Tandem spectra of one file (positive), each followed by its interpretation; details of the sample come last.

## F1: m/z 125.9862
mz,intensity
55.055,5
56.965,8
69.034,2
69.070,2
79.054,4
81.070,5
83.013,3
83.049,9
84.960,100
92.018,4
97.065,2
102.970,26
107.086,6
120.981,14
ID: Not annotated. Observed at 3.2 min.

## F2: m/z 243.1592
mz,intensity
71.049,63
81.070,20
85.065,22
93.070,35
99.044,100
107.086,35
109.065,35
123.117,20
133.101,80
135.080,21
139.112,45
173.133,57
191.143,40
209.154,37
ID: Likely formula C13H22O4 ([M+H]+, ion C13H23O4+). Observed at 3.3 min.
Annotated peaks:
71.049 = C4H7O+ loss of C9H16O3
81.070 = C6H9+ loss of C7H14O4
85.065 = C5H9O+ loss of C8H14O3
93.070 = C7H9+ loss of C6H14O4
99.044 = C5H7O2+ loss of C8H16O2
107.086 = C8H11+ loss of C5H12O4
109.065 = C7H9O+ loss of C6H14O3
123.117 = C9H15+ loss of C4H8O4
139.112 = C9H15O+ loss of C4H8O3

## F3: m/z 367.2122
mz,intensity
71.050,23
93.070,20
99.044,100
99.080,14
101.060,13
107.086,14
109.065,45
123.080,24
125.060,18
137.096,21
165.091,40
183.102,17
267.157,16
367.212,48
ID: Ion formula probably C20H31O6+. Observed at 3.3 min.
Annotated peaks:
71.050 = C4H7O+
93.070 = C7H9+
99.044 = C5H7O2+
99.080 = C6H11O+
101.060 = C5H9O2+
107.086 = C8H11+
109.065 = C7H9O+
125.060 = C7H9O2+
137.096 = C9H13O+
165.091 = C10H13O2+
183.102 = C10H15O3+ loss of C10H16O3
367.212 = precursor

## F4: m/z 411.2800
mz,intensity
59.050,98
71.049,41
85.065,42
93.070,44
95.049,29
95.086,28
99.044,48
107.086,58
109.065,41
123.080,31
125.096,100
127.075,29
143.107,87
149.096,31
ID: Low-mass fragments fit 149.096 C10H13O+, 107.086 C8H11+, 95.086 C7H11+, 93.070 C7H9+, 85.065 C5H9O+, 71.049 C4H7O+, 59.050 C3H7O+. Observed at 3.3 min.

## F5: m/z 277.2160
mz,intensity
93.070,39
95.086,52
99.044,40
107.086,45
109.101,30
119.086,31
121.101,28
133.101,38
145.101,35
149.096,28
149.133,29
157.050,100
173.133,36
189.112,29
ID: Likely formula C18H28O2 ([M+H]+, ion C18H29O2+). Observed at 3.5 min.
Structure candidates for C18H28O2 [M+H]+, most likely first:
Bolandiol, CC12CCC3C4CCC(O)C=C4CCC3C1CCC2O (7%)
CC(=O)CCC=C(C)C=CC1=C(C)C(O)CCC1(C)C (4%)
something else (89%)
Annotated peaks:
93.070 = C7H9+ loss of C11H20O2
95.086 = C7H11+ loss of C11H18O2
99.044 = C5H7O2+ loss of C13H22
107.086 = C8H11+ loss of C10H18O2
109.101 = C8H13+ loss of C10H16O2
119.086 = C9H11+ loss of C9H18O2
145.101 = C11H13+ loss of C7H16O2
149.096 = C10H13O+ loss of C8H16O
149.133 = C11H17+ loss of C7H12O2
173.133 = C13H17+ loss of C5H12O2

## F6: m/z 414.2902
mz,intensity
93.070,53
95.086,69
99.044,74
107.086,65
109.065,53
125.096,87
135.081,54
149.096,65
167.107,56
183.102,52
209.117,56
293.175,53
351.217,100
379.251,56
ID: Low-mass fragments fit 107.086 C8H11+, 95.086 C7H11+, 93.070 C7H9+. Observed at 3.5 min.

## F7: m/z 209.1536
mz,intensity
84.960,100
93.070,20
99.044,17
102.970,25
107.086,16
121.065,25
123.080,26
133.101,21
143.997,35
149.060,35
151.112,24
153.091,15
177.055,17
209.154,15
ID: Likely formula C13H20O2 ([M+H]+, ion C13H21O2+). Observed at 3.6 min.
Annotated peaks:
93.070 = C7H9+ loss of C6H12O2
99.044 = C5H7O2+ loss of C8H14
107.086 = C8H11+ loss of C5H10O2
121.065 = C8H9O+ loss of C5H12O
151.112 = C10H15O+ loss of C3H6O
153.091 = C9H13O2+ loss of C4H8
209.154 = precursor

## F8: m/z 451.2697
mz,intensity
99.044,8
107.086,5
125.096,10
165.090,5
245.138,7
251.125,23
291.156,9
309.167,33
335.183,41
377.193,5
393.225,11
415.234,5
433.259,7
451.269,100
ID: Ion formula probably C25H39O7+. This scan alone may not settle the call. Observed at 3.7 min.

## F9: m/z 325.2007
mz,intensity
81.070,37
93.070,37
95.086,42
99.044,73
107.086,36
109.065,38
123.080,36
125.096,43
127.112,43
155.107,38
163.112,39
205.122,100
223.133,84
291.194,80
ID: Ion formula probably C18H29O5+. Observed at 3.7 min.
Annotated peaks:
81.070 = C6H9+
93.070 = C7H9+
95.086 = C7H11+
99.044 = C5H7O2+
107.086 = C8H11+
109.065 = C7H9O+
127.112 = C8H15O+ loss of C10H14O4
155.107 = C9H15O2+ loss of C9H14O3
163.112 = C11H15O+ loss of C7H14O4
205.122 = C13H17O2+ loss of C5H12O3
223.133 = C13H19O3+ loss of C5H10O2

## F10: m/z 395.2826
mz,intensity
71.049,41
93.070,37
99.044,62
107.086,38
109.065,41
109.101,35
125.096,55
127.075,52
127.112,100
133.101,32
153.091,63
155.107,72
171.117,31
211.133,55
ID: Low-mass fragments fit 171.117 C13H15+, 109.101 C8H13+, 109.065 C7H9O+, 107.086 C8H11+, 93.070 C7H9+, 71.049 C4H7O+. Tentative formulas, best first: C20H43O5S+ (100% of fragment height). Observed at 3.7 min.

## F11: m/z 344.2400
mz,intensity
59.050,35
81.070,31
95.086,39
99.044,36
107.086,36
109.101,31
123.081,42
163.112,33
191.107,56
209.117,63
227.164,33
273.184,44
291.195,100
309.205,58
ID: Ion formula probably C16H35NNaO5+. This ion alone may not settle the call. Observed at 3.8 min.
Annotated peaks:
59.050 = C3H7O+
81.070 = C6H9+
95.086 = C7H11+
99.044 = C5H7O2+
107.086 = C8H11+
109.101 = C8H13+
163.112 = C11H15O+ loss of C5H20NNaO4
227.164 = C13H23O3+ loss of C3H12NNaO2

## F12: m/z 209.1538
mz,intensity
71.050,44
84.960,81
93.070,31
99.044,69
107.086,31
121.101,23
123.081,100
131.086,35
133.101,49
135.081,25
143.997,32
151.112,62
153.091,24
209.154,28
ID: Likely formula C13H20O2 ([M+H]+, ion C13H21O2+). Observed at 3.8 min.
Structure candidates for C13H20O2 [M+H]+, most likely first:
CC(=O)C=CC12OC1(C)CCCC2(C)C (11%)
3,5,5-trimethyl-4-(3-oxobutyl)cyclohex-2-en-1-one, CC(=O)CCC1C(C)=CC(=O)CC1(C)C (9%)
something else (80%)
Annotated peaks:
71.050 = C4H7O+ loss of C9H14O
93.070 = C7H9+ loss of C6H12O2
99.044 = C5H7O2+ loss of C8H14
107.086 = C8H11+ loss of C5H10O2
131.086 = C10H11+ loss of C3H10O2
151.112 = C10H15O+ loss of C3H6O
153.091 = C9H13O2+ loss of C4H8
209.154 = precursor

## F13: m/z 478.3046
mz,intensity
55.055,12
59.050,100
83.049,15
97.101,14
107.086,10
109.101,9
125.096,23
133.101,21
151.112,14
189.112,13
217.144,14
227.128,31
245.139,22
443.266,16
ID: Likely formula C23H40O9 ([M+NH4]+, ion C23H44NO9+). Observed at 3.8 min.
Annotated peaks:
55.055 = C4H7+
59.050 = C3H7O+
83.049 = C5H7O+
97.101 = C7H13+
107.086 = C8H11+
109.101 = C8H13+
151.112 = C10H15O+
189.112 = C9H17O4+
217.144 = C11H21O4+
227.128 = C12H19O4+
245.139 = C12H21O5+
443.266 = C23H39O8+ loss of H2O + NH3

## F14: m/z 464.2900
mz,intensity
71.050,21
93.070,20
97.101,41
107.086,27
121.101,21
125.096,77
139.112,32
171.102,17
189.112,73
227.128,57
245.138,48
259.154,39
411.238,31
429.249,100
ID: Low-mass fragments fit 171.102 C9H15O3+, 107.086 C8H11+, 97.101 C7H13+, 93.070 C7H9+, 71.050 C4H7O+. Observed at 3.9 min.

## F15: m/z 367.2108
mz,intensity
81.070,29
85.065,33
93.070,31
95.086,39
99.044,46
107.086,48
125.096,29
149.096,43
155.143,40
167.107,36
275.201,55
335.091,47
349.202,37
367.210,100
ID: Ion formula probably C20H31O6+. This scan alone may not settle the call. Observed at 3.9 min.
Annotated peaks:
81.070 = C6H9+
85.065 = C5H9O+
93.070 = C7H9+
95.086 = C7H11+
99.044 = C5H7O2+
107.086 = C8H11+
149.096 = C10H13O+
155.143 = C10H19O+
167.107 = C10H15O2+
275.201 = C18H27O2+ loss of C2H4O4
349.202 = C20H29O5+ loss of H2O
367.210 = precursor

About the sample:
Species: Homo sapiens
Acquired on: Q Exactive
Extract: ethanol-water (9:1)
Material: arm skin
Method: C18 positive ESI, Q Exactive
Clinical group: healthy
Data set: Amerindians UrbanizationGradient
